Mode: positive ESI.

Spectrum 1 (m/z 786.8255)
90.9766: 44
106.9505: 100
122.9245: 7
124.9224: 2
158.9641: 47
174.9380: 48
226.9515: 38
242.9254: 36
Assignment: Reads as salt cluster ion (C11H7O18F6Na9K+). Retention 11.9 min.

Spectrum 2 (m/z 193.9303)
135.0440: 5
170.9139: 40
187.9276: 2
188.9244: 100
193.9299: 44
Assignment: Reads as inorganic or metal-containing ion. Retention 10.6 min.

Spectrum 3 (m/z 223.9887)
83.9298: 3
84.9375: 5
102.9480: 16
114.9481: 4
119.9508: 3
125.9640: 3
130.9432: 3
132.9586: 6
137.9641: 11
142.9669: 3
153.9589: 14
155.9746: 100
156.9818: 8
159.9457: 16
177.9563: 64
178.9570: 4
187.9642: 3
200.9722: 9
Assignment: Reads as inorganic or metal-containing ion. Retention 11.5 min.

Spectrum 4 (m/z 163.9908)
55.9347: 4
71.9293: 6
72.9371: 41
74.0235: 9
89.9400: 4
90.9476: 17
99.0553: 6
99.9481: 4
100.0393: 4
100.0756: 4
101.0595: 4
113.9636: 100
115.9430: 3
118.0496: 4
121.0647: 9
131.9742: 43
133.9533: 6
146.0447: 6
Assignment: Reads as inorganic or metal-containing ion. Retention 11.1 min.

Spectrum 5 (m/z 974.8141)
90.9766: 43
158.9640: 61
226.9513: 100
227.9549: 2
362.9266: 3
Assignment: Reads as salt cluster ion (C14H10O24F6Na13+). Retention 12.0 min.

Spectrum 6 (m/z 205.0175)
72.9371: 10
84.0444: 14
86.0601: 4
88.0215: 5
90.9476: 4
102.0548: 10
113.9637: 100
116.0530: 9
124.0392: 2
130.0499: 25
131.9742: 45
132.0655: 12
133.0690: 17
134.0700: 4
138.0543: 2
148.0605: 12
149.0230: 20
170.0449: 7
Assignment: Reads as iron adduct ion (FeC7H9N4+). Retention 11.3 min.

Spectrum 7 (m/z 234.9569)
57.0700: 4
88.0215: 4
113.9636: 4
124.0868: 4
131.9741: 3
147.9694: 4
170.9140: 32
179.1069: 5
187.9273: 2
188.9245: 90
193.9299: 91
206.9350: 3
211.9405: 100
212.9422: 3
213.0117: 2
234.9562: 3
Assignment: Reads as inorganic or metal-containing ion. Retention 11.0 min.

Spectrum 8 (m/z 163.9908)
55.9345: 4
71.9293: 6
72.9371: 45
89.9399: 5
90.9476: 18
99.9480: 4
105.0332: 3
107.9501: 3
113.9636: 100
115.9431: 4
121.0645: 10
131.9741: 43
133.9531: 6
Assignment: Reads as inorganic or metal-containing ion. Retention 10.3 min.

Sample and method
Source: Mus musculus
Preparation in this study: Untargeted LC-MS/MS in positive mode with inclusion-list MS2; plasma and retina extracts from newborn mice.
Method: positive mode LC-MS/MS
Study: MetaboLights MTBLS856 - GNPS Serine and 1-carbon metabolism are required for HIF-mediated protection against retinopathy of prematurity.
